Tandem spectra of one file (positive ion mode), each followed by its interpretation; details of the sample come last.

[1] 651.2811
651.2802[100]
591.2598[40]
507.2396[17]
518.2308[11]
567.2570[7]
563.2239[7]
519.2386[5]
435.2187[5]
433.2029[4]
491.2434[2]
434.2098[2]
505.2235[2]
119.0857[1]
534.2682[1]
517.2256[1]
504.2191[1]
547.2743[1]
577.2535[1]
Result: Ion formula probably C37H39N4O7+. Estimated probability 0.62. Energy setting: 27.5.
Fragment ions: m/z 505.2235 C31H29N4O3+; m/z 591.2598 C35H35N4O5+ (loss of C2H4O2); m/z 651.2802 C37H39N4O7+ (precursor)

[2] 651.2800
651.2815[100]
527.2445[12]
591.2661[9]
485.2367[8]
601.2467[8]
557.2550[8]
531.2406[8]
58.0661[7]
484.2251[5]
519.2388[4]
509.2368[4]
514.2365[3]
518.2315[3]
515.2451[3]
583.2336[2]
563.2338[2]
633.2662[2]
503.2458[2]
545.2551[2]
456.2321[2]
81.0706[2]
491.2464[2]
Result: Losses from the precursor: C5H8O4 to 519.2388. Low-mass fragments fit 81.0706 C6H9+. Energy setting: 27.5.

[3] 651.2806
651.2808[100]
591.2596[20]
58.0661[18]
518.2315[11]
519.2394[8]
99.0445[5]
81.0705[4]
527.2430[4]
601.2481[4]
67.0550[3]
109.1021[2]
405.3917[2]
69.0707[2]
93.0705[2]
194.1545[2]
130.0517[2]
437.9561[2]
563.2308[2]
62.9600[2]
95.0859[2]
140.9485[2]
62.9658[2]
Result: Losses from the precursor: C2H4O2 to 591.2596, C5H8O4 to 519.2394. Low-mass fragments fit 99.0445 C5H7O2+, 95.0859 C7H11+, 93.0705 C7H9+, 81.0705 C6H9+. Energy setting: 27.5.

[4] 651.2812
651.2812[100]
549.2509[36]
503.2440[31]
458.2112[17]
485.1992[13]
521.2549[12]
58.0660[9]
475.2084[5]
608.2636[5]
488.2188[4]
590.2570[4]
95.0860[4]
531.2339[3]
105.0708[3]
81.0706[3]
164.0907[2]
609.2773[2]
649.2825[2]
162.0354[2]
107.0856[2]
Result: Low-mass fragments fit 95.0860 C7H11+, 81.0706 C6H9+. Energy setting: 27.5.

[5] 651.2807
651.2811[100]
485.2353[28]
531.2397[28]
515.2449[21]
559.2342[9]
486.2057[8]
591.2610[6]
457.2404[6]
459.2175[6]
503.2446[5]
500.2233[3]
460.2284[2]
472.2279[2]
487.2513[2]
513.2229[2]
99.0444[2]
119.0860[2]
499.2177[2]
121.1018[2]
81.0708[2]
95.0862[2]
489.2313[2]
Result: Losses from the precursor: C2H4O2 to 591.2610. Low-mass fragments fit 121.1018 C9H13+, 119.0860 C9H11+, 99.0444 C5H7O2+, 95.0862 C7H11+. Energy setting: 27.5.

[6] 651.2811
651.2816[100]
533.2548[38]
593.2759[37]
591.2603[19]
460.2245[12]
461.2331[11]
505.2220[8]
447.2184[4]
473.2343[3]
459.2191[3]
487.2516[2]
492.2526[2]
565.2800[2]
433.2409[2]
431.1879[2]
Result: Losses from the precursor: C2H4O2 to 591.2603, C6H10O4 to 505.2220. Energy setting: 27.5.

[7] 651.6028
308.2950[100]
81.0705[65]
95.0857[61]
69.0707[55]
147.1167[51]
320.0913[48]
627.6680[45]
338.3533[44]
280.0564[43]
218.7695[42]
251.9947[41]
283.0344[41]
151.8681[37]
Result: Ion formula probably C40H79N2O4+. Estimated probability 0.81. Energy setting: 27.5.
Fragment ions: m/z 69.0707 C5H9+; m/z 81.0705 C6H9+; m/z 95.0857 C7H11+; m/z 147.1167 C11H15+; m/z 308.2950 C20H38NO+

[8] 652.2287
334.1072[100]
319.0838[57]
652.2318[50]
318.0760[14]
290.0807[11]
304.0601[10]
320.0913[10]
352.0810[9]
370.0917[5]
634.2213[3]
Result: Tentative formulas, best first: C36H34N3O9+ (score 0.40, explains 97%). Energy setting: 27.5.

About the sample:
Organism listed for the study: Coptis chinensis
Acquired on: Q Exactive
Title: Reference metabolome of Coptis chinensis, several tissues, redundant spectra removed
